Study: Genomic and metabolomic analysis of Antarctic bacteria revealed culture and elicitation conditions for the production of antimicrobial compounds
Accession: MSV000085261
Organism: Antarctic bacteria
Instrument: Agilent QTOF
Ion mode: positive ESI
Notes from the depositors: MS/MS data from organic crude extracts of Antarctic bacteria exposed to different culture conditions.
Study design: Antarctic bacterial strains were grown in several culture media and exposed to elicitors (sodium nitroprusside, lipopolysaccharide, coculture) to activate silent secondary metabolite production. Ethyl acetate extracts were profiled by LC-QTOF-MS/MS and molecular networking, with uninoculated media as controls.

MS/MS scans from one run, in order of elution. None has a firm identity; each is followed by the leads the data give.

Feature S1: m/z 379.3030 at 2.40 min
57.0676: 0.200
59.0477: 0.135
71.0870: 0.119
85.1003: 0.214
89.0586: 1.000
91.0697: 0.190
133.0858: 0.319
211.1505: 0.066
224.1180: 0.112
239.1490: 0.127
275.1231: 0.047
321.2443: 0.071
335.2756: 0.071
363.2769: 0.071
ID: Best ion formula, uncertain: C20H43O6+.
Candidates for C20H42O6 [M+H]+, with the chance of each: 2-[2-[2-[2-(2-decoxyethoxy)ethoxy]ethoxy]ethoxy]ethanol, CCCCCCCCCCOCCOCCOCCOCCOCCO: 0.21; none of these: 0.79
Peak formulas, by exact mass: 59.0477 = C3H7O+; 85.1003 = C6H13+; 89.0586 = C4H9O2+; 133.0858 = C6H13O3+; 239.1490 = C10H23O6+; 335.2756 = C18H39O5+

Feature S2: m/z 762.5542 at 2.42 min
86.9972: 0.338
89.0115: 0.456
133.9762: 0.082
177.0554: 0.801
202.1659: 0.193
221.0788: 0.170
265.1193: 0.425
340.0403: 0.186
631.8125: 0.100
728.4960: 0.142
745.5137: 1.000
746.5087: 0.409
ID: Best ion formula, uncertain: C37H80NO14+. This scan alone may not settle the call.

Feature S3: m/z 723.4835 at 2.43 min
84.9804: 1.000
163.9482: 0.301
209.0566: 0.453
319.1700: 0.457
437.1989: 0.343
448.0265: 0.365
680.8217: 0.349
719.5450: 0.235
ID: Best ion formula, uncertain: C35H72NaO13+. This ion alone may not settle the call.

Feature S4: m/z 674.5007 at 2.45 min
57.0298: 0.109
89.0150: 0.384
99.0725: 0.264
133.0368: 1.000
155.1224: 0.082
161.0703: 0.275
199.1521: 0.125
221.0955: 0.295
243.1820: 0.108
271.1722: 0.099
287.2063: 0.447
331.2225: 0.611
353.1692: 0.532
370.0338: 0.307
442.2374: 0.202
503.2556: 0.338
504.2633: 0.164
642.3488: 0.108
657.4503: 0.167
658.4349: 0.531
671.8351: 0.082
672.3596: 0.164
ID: Best ion formula, uncertain: C33H72NO12+. This scan alone may not settle the call.

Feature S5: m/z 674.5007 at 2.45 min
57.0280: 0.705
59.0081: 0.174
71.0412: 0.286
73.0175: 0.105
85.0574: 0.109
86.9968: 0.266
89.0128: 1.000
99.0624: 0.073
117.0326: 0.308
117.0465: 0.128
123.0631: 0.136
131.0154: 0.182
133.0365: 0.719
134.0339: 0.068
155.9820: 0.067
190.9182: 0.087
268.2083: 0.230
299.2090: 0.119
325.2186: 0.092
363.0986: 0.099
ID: Best ion formula, uncertain: C33H72NO12+. This scan alone may not settle the call. Some main peaks are unassigned, so the spectrum may be mixed.

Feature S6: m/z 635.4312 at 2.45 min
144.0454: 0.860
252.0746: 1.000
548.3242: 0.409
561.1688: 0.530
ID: Best ion formula, uncertain: C31H64NaO11+. This ion alone may not settle the call.

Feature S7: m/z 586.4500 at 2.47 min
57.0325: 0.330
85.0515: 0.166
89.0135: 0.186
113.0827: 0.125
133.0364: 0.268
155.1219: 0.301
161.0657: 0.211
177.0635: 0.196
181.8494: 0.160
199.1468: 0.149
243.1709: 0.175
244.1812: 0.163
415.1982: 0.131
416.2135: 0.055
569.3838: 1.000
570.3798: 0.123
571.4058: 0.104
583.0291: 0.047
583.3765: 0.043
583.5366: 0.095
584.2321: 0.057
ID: Best ion formula, uncertain: C29H64NO10+. This scan alone may not settle the call.

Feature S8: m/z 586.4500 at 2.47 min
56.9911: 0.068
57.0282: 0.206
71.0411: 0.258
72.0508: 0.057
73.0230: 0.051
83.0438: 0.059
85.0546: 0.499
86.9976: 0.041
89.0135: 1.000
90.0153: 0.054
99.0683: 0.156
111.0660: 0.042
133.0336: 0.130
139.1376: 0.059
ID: Ion formula C29H64NO10+; adduct and structure open. This scan alone may not settle the call. Some main peaks are unassigned, so the spectrum may be mixed.

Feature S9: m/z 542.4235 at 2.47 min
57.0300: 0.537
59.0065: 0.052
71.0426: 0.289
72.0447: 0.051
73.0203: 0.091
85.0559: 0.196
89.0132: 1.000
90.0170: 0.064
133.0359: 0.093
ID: Best ion formula, uncertain: C27H60NO9+. This scan alone may not settle the call. Some main peaks are unassigned, so the spectrum may be mixed.

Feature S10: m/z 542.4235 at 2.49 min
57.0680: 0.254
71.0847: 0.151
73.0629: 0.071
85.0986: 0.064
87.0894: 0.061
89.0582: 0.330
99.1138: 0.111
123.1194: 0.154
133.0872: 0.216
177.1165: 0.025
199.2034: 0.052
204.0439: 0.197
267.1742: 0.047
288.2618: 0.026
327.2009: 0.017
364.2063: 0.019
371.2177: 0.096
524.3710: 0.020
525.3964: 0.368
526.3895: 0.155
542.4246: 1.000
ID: Best ion formula, uncertain: C27H60NO9+. Class: Organooxygen compounds.
Peak formulas, by exact mass: 71.0847 = C5H11+; 73.0629 = C4H9O+; 89.0582 = C4H9O2+; 199.2034 = C13H27O+; 267.1742 = C19H23O+; 327.2009 = C14H31O8+; 525.3964 = C27H57O9+; 526.3895 = C26H56NO9+; 542.4246 = precursor

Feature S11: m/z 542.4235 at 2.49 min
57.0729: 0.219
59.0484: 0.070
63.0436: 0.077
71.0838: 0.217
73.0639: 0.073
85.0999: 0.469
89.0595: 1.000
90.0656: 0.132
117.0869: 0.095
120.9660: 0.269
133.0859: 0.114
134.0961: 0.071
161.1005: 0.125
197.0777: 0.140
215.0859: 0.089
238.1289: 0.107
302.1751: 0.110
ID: [M+NH4]+ of C27H56O9; a weak lead is CCCCCCCCCCCCOCOCCOCCOCCOCCOCCOCCOCCO or something close to it.
Candidates for C27H56O9 [M+NH4]+, with the chance of each: CCCCCCCCCCCOCCOCCOCCOCCOCCOCCOCCOCCO: 0.30; CCCCCCCCCCCCOCOCCOCCOCCOCCOCCOCCOCCO: 0.21; 1,3-bis[2-[2-(2-hexoxyethoxy)ethoxy]ethoxy]propan-2-ol, CCCCCCOCCOCCOCCOCC(O)COCCOCCOCCOCCCCCC: 0.06; CCCCCCOCCOCCOCCOCCOCCOCCOCCOCCOCCCCC: 0.05; none of these: 0.38
Peak formulas, by exact mass: 59.0484 = C3H7O+; 63.0436 = C2H7O2+; 71.0838 = C5H11+; 73.0639 = C4H9O+; 85.0999 = C6H13+; 89.0595 = C4H9O2+; 133.0859 = C6H13O3+; 238.1289 = C9H20NO6+

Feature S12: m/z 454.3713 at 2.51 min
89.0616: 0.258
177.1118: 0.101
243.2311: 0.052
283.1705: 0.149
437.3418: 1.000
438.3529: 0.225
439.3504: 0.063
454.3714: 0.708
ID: Likely formula C23H48O7 ([M+NH4]+, ion C23H52NO7+). Class: Organooxygen compounds. This scan alone may not settle the call.
Candidates for C23H48O7 [M+NH4]+, with the chance of each: CCCCCCCCCCCOCCOCCOCCOCCOCCOCCO: 0.19; none of these: 0.81
Peak formulas, by exact mass: 177.1118 = C8H17O4+; 243.2311 = C15H31O2+; 437.3418 = C23H49O7+; 454.3714 = precursor

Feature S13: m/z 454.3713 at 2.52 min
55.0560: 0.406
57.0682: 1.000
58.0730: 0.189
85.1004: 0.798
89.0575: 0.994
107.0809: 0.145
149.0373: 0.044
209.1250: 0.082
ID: Likely formula C23H48O7 ([M+NH4]+, ion C23H52NO7+). Class: Organooxygen compounds. This scan alone may not settle the call.
Candidates for C23H48O7 [M+NH4]+, with the chance of each: CCCCCCCCOCC(C)OCC(C)OCC(C)OCCOCCOCCO (in silico): 0.16; none of these: 0.84
Peak formulas, by exact mass: 57.0682 = C4H9+; 85.1004 = C6H13+

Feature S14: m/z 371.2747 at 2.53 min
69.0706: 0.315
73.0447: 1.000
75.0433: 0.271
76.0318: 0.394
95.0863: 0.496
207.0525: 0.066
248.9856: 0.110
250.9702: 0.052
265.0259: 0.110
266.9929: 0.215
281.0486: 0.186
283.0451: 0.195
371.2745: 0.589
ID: Ion formula C19H40NaO5+; adduct and structure open. This ion alone may not settle the call.

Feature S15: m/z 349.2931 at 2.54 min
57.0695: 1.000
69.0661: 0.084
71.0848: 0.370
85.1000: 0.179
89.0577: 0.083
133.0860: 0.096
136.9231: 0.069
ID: [M+H]+ of C19H40O5; a weak lead is 2-[2-[2-(2-undecoxyethoxy)ethoxy]ethoxy]ethanol, CCCCCCCCCCCOCCOCCOCCOCCO or something close to it. Class: Organooxygen compounds.
Candidates for C19H40O5 [M+H]+, with the chance of each: 2-[2-[2-(2-undecoxyethoxy)ethoxy]ethoxy]ethanol, CCCCCCCCCCCOCCOCCOCCOCCO: 0.54; 2-[2-[2-[2-(3-methyldecoxy)ethoxy]ethoxy]ethoxy]ethanol, CCCCCCCC(C)CCOCCOCCOCCOCCO: 0.04; 2-[2-[2-[2-(4-methyldecoxy)ethoxy]ethoxy]ethoxy]ethanol, CCCCCCC(C)CCCOCCOCCOCCOCCO: 0.04; 1-dodecoxy-3-[2-(2-hydroxyethoxy)ethoxy]propan-2-ol, CCCCCCCCCCCCOCC(O)COCCOCCO: 0.03; none of these: 0.35
Peak formulas, by exact mass: 57.0695 = C4H9+; 71.0848 = C5H11+; 85.1000 = C6H13+

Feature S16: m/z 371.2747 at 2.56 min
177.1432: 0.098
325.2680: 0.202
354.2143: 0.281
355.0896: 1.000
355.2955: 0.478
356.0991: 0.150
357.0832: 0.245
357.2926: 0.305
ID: Ion formula C19H40NaO5+; adduct and structure open. This ion alone may not settle the call.

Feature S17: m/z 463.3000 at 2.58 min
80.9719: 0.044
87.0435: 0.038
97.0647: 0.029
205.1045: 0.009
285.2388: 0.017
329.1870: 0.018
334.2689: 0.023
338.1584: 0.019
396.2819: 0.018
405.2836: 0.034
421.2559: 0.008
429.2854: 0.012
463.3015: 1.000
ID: Likely formula C25H44O6 ([M+Na]+, ion C25H44NaO6+). This scan alone may not settle the call.
Candidates for C25H44O6 [M+Na]+, with the chance of each: CCCCCCC(C)(C)c1ccc(OCCOCCOCCOCCOCCO)cc1: 0.19; CCC(C)(C)CC(C)(C)c1ccc(OCCOCCOCCOCCOCCO)cc1 (in silico): 0.03; none of these: 0.78
Peak formulas, by exact mass: 87.0435 = C4H7O2+; 97.0647 = C6H9O+; 205.1045 = C9H17O5+; 285.2388 = C17H33O3+; 421.2559 = C22H38NaO6+; 463.3015 = precursor

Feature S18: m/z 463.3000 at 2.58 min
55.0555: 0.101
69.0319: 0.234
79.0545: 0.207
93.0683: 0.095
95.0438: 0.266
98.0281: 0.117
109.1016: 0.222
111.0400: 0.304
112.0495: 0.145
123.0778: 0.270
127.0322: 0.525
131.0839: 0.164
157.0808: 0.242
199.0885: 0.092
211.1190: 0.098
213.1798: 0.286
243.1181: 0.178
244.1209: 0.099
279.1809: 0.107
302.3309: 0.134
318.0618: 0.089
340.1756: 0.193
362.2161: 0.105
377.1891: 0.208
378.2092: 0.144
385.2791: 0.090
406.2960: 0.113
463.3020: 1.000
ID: Best ion formula, uncertain: C25H44NaO6+. This scan alone may not settle the call.

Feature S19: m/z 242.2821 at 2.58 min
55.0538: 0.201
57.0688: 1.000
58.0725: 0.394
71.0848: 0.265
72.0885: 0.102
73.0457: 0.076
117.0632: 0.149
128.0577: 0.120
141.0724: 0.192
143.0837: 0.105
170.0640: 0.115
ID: Ion formula C16H36N+; adduct and structure open. Class: Organonitrogen compounds. This scan alone may not settle the call.
Peak formulas, by exact mass: 55.0538 = C4H7+; 57.0688 = C4H9+; 71.0848 = C5H11+
